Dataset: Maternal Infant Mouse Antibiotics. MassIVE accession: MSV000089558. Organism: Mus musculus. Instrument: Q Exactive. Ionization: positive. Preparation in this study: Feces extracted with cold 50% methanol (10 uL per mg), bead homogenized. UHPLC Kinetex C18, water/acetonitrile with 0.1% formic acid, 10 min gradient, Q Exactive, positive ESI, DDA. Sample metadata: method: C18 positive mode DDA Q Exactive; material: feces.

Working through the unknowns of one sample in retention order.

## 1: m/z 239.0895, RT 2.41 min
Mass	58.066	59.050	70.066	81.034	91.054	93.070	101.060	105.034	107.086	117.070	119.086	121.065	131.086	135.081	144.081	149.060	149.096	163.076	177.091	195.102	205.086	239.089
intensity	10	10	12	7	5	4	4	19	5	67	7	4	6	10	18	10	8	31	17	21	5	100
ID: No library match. Formula: undetermined. Low-mass fragments fit 144.081 C10H10N+, 107.086 C8H11+, 101.060 C5H9O2+, 93.070 C7H9+, 81.034 C5H5O+, 70.066 C4H8N+, 59.050 C3H7O+.

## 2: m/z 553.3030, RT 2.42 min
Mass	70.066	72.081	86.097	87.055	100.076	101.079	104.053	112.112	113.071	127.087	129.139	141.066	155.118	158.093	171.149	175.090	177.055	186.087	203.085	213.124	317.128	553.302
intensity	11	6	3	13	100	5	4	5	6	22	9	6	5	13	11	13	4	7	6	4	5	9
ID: Ion formula probably C30H41N4O6+. (p = 0.50).
Peak formulas, by exact mass: 553.302 = C30H41N4O6+ (precursor); 317.128 = C20H17N2O2+; 203.085 = C16H11+; 186.087 = C7H12N3O3+; 171.149 = C9H19N2O+; 158.093 = C6H12N3O2+; 155.118 = C8H15N2O+; 141.066 = C6H9N2O2+; 129.139 = C7H17N2+; 127.087 = C6H11N2O+; 113.071 = C5H9N2O+; 112.112 = C7H14N+; 100.076 = C5H10NO+; 87.055 = C3H7N2O+; 72.081 = C4H10N+; 70.066 = C4H8N+

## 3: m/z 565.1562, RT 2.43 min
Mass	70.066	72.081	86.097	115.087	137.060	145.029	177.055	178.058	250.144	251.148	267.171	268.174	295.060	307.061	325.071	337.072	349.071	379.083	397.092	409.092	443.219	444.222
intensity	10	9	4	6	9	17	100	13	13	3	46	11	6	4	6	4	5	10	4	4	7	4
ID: C26H29O14+; most likely C26H28O14 as [M+H]+. No structure assigned. (p = 0.84).
Peak formulas, by exact mass: 337.072 = C19H13O6+; 325.071 = C18H13O6+; 295.060 = C17H11O5+; 177.055 = C10H9O3+; 145.029 = C9H5O2+; 137.060 = C8H9O2+
Possible structures for C26H28O14 [M+H]+ (probability): Schaftoside, O=c1cc(-c2ccc(O)cc2)oc2c(C3OCC(O)C(O)C3O)c(O)c(C3OC(CO)C(O)C(O)C3O)c(O)c12, p=28%; Isoschaftoside, O=c1cc(-c2ccc(O)cc2)oc2c(C3OC(CO)C(O)C(O)C3O)c(O)c(C3OCC(O)C(O)C3O)c(O)c12, p=13%; not listed, p=59%

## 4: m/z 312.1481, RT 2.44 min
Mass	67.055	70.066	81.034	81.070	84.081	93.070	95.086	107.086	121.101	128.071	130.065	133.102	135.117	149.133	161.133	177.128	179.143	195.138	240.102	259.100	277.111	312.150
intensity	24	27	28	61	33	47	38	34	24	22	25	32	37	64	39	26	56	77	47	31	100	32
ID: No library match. Tentative formulas, best first: C12H26NO6S+ 0.20. Neutral losses: H2O + NH3 to 277.111. Low-mass fragments fit 161.133 C12H17+, 149.133 C11H17+, 135.117 C10H15+, 133.102 C10H13+, 130.065 C9H8N+, 128.071 C6H10NO2+, 107.086 C8H11+, 95.086 C7H11+, 93.070 C7H9+, 84.081 C5H10N+, 81.070 C6H9+, 81.034 C5H5O+, 70.066 C4H8N+, 67.055 C5H7+.

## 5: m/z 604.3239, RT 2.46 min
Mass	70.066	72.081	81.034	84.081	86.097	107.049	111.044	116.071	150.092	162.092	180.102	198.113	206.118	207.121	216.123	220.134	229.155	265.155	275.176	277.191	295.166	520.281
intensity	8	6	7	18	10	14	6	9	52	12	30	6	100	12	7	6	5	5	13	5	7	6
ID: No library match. Tentative formulas, best first: C31H46N3O9+ 0.55. Assuming C31H46N3O9+: peaks explained: 520.281 C30H38N3O5+, 295.166 C15H23N2O4+, 277.191 C16H25N2O2+, 275.176 C16H23N2O2+, 265.155 C14H21N2O3+, 229.155 C11H21N2O3+, 220.134 C13H18NO2+, 216.123 C10H18NO4+, 206.118 C12H16NO2+, 198.113 C10H16NO3+, 180.102 C10H14NO2+, 162.092 C10H12NO+, 150.092 C9H12NO+, 116.071 C5H10NO2+, 111.044 C6H7O2+, 107.049 C7H7O+, 86.097 C5H12N+, 84.081 C5H10N+, 81.034 C5H5O+, 72.081 C4H10N+, 70.066 C4H8N+.

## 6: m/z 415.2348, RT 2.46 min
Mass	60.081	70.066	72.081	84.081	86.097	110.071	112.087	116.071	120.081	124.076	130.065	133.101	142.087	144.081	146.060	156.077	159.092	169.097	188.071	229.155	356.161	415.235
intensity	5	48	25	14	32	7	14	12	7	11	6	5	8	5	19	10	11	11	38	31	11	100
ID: Ion formula probably C22H31N4O4+. (p = 0.70).
Peak formulas, by exact mass: 415.235 = C22H31N4O4+ (precursor); 356.161 = C19H22N3O4+ (loss of C3H9N); 229.155 = C11H21N2O3+; 188.071 = C11H10NO2+; 169.097 = C8H13N2O2+; 159.092 = C10H11N2+; 156.077 = C6H10N3O2+; 146.060 = C9H8NO+; 144.081 = C10H10N+; 142.087 = C7H12NO2+; 133.101 = C10H13+; 130.065 = C9H8N+; 124.076 = C7H10NO+; 120.081 = C8H10N+; 116.071 = C5H10NO2+; 112.087 = C5H10N3+; 110.071 = C5H8N3+; 86.097 = C5H12N+; 84.081 = C5H10N+; 72.081 = C4H10N+; 70.066 = C4H8N+; 60.081 = C3H10N+
Possible structures (probability): CC(C(=O)N1CCCC1C(=O)NC(Cc1c[nH]c2ccccc12)C(=O)O)[N+](C)(C)C as [M]+ (in silico), p=8%; CCC(C)C(N)C(=O)N1CCCC1C(=O)NC(Cc1c[nH]c2ccccc12)C(=O)O as [M+H]+, p=3%; not listed, p=89%

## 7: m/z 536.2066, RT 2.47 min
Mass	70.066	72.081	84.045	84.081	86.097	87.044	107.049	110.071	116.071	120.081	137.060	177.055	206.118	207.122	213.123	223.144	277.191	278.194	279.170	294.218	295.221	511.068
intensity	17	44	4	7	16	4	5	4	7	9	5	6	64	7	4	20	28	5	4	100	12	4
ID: C25H34N3O8S+; most likely C25H33N3O8S as [M+H]+. No structure assigned. (p = 0.81).
Peak formulas, by exact mass: 294.218 = C16H28N3O2+; 277.191 = C16H25N2O2+; 223.144 = C12H19N2O2+; 213.123 = C10H17N2O3+; 206.118 = C12H16NO2+; 177.055 = C10H9O3+; 137.060 = C8H9O2+; 120.081 = C8H10N+; 116.071 = C5H10NO2+; 110.071 = C5H8N3+; 107.049 = C7H7O+; 86.097 = C5H12N+; 84.081 = C5H10N+; 84.045 = C4H6NO+; 72.081 = C4H10N+; 70.066 = C4H8N+

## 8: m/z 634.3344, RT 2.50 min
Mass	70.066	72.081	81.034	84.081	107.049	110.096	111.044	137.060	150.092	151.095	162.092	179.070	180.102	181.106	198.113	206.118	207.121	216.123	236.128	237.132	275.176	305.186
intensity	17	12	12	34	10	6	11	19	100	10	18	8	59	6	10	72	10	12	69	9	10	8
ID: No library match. Tentative formulas, best first: C32H48N3O10+ 0.51. Assuming C32H48N3O10+: assigned ions: 305.186 C17H25N2O3+, 275.176 C16H23N2O2+, 236.128 C13H18NO3+, 216.123 C10H18NO4+, 206.118 C12H16NO2+, 198.113 C10H16NO3+, 180.102 C10H14NO2+, 179.070 C10H11O3+, 162.092 C10H12NO+, 150.092 C9H12NO+, 137.060 C8H9O2+, 111.044 C6H7O2+, 110.096 C7H12N+, 107.049 C7H7O+, 84.081 C5H10N+, 81.034 C5H5O+, 72.081 C4H10N+, 70.066 C4H8N+.

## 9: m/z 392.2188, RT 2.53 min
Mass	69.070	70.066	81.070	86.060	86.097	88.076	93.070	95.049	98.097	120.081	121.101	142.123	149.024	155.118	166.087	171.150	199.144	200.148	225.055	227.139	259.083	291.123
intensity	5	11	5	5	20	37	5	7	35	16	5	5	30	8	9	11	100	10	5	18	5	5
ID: Ion formula probably C20H30N3O5+. (p = 0.62).
Peak formulas, by exact mass: 291.123 = C16H19O5+; 227.139 = C11H19N2O3+; 199.144 = C10H19N2O2+; 171.150 = C9H19N2O+; 166.087 = C9H12NO2+; 155.118 = C8H15N2O+; 149.024 = C8H5O3+; 142.123 = C8H16NO+; 120.081 = C8H10N+; 98.097 = C6H12N+; 95.049 = C6H7O+; 93.070 = C7H9+; 88.076 = C4H10NO+; 86.097 = C5H12N+; 86.060 = C4H8NO+; 81.070 = C6H9+; 70.066 = C4H8N+; 69.070 = C5H9+

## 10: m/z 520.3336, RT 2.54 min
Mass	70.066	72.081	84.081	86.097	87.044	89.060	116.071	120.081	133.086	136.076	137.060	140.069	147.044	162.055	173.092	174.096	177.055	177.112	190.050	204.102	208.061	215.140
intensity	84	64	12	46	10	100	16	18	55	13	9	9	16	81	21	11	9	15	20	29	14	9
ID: Ion formula probably C22H50NO12+. A better scan would help confirm this. (p = 0.78).
Peak formulas, by exact mass: 208.061 = C10H10NO4+; 204.102 = C12H14NO2+; 190.050 = C10H8NO3+; 177.112 = C8H17O4+; 177.055 = C10H9O3+; 162.055 = C9H8NO2+; 147.044 = C9H7O2+; 137.060 = C8H9O2+; 133.086 = C6H13O3+; 89.060 = C4H9O2+; 87.044 = C4H7O2+

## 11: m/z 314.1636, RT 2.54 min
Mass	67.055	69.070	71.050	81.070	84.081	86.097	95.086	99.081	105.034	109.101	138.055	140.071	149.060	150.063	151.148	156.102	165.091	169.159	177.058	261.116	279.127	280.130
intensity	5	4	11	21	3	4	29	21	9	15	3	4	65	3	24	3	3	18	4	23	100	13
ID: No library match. Tentative formulas, best first: C12H28NO6S+ 0.14. Neutral losses: H2O + NH3 to 279.127. Low-mass fragments fit 169.159 C11H21O+, 151.148 C11H19+, 109.101 C8H13+, 99.081 C6H11O+, 95.086 C7H11+, 81.070 C6H9+, 71.050 C4H7O+.

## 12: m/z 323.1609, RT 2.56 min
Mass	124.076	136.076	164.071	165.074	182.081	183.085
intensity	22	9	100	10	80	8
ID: Ion formula probably C16H23N2O5+. (p = 0.51).
Peak formulas, by exact mass: 182.081 = C9H12NO3+; 164.071 = C9H10NO2+; 136.076 = C8H10NO+; 124.076 = C7H10NO+

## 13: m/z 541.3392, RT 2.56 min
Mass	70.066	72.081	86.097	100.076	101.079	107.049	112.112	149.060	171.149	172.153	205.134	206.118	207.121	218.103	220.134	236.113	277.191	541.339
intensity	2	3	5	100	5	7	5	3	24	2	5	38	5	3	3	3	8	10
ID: Ion formula probably C30H45N4O5+. Class: Phenols. (p = 0.84).
Peak formulas, by exact mass: 541.339 = C30H45N4O5+ (precursor); 277.191 = C16H25N2O2+; 206.118 = C12H16NO2+; 205.134 = C12H17N2O+; 171.149 = C9H19N2O+; 112.112 = C7H14N+; 107.049 = C7H7O+; 100.076 = C5H10NO+; 86.097 = C5H12N+

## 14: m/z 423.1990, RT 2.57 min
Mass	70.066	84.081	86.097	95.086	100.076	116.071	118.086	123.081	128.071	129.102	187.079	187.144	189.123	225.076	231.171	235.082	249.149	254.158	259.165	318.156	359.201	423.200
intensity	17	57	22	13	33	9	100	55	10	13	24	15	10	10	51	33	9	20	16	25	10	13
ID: C18H35N2O5S2+; most likely C18H34N2O5S2 as [M+H]+. No structure assigned. Class: Carboxylic acids and derivatives. A better scan would help confirm this. (p = 0.75).
Peak formulas, by exact mass: 423.200 = C18H35N2O5S2+ (precursor); 359.201 = C17H31N2O4S+ (loss of CH4OS); 318.156 = C15H28NO2S2+; 259.165 = C12H23N2O4+; 254.158 = C14H24NOS+; 249.149 = C15H21O3+; 235.082 = C10H19O2S2+; 231.171 = C11H23N2O3+; 189.123 = C8H17N2O3+; 187.144 = C9H19N2O2+; 187.079 = C9H15O2S+; 129.102 = C6H13N2O+; 128.071 = C6H10NO2+; 123.081 = C8H11O+; 118.086 = C5H12NO2+; 116.071 = C5H10NO2+; 100.076 = C5H10NO+; 95.086 = C7H11+; 86.097 = C5H12N+; 84.081 = C5H10N+; 70.066 = C4H8N+

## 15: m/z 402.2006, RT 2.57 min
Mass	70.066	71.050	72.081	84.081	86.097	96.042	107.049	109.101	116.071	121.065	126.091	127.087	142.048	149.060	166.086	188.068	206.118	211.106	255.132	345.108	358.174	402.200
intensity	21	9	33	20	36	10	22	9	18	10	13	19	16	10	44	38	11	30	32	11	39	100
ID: Tentatively Ile-Thr-Phe, CCC(C)C(N)C(=O)NC(C(=O)NC(Cc1ccccc1)C(=O)O)C(C)O or a related isomer (C19H29N3O5, [M+Na]+). (p = 0.51).
Peak formulas, by exact mass: 402.200 = C19H29N3NaO5+ (precursor); 358.174 = C17H25N3NaO4+ (loss of C2H4O); 255.132 = C10H20N2NaO4+; 211.106 = C8H16N2NaO3+; 206.118 = C12H16NO2+; 188.068 = C9H11NNaO2+; 166.086 = C9H12NO2+; 149.060 = C9H9O2+; 142.048 = C4H9NNaO3+; 127.087 = C6H11N2O+; 126.091 = C7H12NO+; 121.065 = C8H9O+; 116.071 = C5H10NO2+; 109.101 = C8H13+; 107.049 = C7H7O+; 96.042 = C3H7NNaO+; 86.097 = C5H12N+; 84.081 = C5H10N+; 72.081 = C4H10N+; 71.050 = C4H7O+; 70.066 = C4H8N+

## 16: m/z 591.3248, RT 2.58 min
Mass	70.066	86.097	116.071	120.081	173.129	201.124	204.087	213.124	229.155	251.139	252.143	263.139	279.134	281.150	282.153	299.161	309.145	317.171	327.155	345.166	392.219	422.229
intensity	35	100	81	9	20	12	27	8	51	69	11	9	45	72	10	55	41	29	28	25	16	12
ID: C26H47N4O11+; most likely C26H46N4O11 as [M+H]+. No structure assigned. (p = 0.76).
Peak formulas, by exact mass: 392.219 = C22H32O6+•; 345.166 = C15H25N2O7+; 327.155 = C15H23N2O6+; 317.171 = C14H25N2O6+; 309.145 = C15H21N2O5+; 299.161 = C14H23N2O5+; 281.150 = C14H21N2O4+; 279.134 = C14H19N2O4+; 263.139 = C14H19N2O3+; 251.139 = C13H19N2O3+; 229.155 = C11H21N2O3+; 213.124 = C10H17N2O3+; 204.087 = C8H14NO5+; 201.124 = C9H17N2O3+; 173.129 = C8H17N2O2+; 120.081 = C8H10N+; 116.071 = C5H10NO2+; 86.097 = C5H12N+; 70.066 = C4H8N+

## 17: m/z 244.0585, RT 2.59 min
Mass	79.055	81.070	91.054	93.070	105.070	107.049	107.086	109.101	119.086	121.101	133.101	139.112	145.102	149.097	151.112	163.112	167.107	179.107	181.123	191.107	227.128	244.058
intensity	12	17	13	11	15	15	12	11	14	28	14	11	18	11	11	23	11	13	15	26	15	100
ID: Ion formula C11H11NNaO4+; adduct and structure open. This ion alone may not settle the call. Much of the strong signal is not assigned to this ion.

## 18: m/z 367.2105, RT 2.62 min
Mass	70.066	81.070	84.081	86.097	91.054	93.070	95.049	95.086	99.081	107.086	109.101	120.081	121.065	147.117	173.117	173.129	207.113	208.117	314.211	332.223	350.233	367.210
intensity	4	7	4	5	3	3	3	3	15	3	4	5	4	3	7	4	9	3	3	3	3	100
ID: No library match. Formula: undetermined. Low-mass fragments fit 173.129 C8H17N2O2+, 173.117 C9H17O3+, 147.117 C11H15+, 121.065 C8H9O+, 120.081 C8H10N+, 109.101 C8H13+, 107.086 C8H11+, 99.081 C6H11O+, 95.086 C7H11+, 95.049 C6H7O+, 93.070 C7H9+, 91.054 C7H7+, 86.097 C5H12N+, 84.081 C5H10N+, 81.070 C6H9+, 70.066 C4H8N+.

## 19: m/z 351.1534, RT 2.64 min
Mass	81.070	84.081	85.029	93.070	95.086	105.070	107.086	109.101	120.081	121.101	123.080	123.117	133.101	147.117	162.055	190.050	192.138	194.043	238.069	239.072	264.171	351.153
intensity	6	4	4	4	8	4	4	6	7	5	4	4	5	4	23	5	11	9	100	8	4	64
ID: C15H24N2NaO6+; most likely C15H24N2O6 as [M+Na]+. No structure assigned. Class: Carboxylic acids and derivatives. This ion alone may not settle the call. (p = 0.82).
Peak formulas, by exact mass: 351.153 = C15H24N2NaO6+ (precursor); 238.069 = C9H13NNaO5+; 194.043 = C7H9NNaO4+; 192.138 = C12H18NO+; 190.050 = C10H8NO3+; 162.055 = C9H8NO2+; 147.117 = C11H15+; 133.101 = C10H13+; 123.117 = C9H15+; 120.081 = C8H10N+; 109.101 = C8H13+; 95.086 = C7H11+; 93.070 = C7H9+; 81.070 = C6H9+

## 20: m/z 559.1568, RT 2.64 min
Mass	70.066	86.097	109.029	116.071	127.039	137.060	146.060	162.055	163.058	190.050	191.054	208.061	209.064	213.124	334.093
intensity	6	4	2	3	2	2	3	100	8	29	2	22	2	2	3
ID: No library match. Tentative formulas, best first: C18H33N4O12P2+ 0.51; C26H27N2O12+ 0.38. If right, neutral C18H32N4O12P2, [M+H]+. Assuming C18H33N4O12P2+: fragment formulas: 86.097 C5H12N+, 70.066 C4H8N+.

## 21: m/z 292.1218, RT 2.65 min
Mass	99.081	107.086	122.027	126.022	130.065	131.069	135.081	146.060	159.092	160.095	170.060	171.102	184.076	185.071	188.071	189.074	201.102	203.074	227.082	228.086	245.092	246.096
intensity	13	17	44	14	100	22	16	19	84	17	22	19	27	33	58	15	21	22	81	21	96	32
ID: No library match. Formula: undetermined. Low-mass fragments fit 171.102 C9H15O3+, 159.092 C10H11N2+, 135.081 C9H11O+, 130.065 C9H8N+, 107.086 C8H11+, 99.081 C6H11O+.

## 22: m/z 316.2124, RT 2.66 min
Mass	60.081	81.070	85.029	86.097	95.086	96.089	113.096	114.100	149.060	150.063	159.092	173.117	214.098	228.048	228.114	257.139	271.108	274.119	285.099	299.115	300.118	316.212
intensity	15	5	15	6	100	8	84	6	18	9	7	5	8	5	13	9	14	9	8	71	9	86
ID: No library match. Formula: undetermined. Low-mass fragments fit 159.092 C10H11N2+, 113.096 C7H13O+, 95.086 C7H11+, 86.097 C5H12N+, 85.029 C4H5O2+, 60.081 C3H10N+.
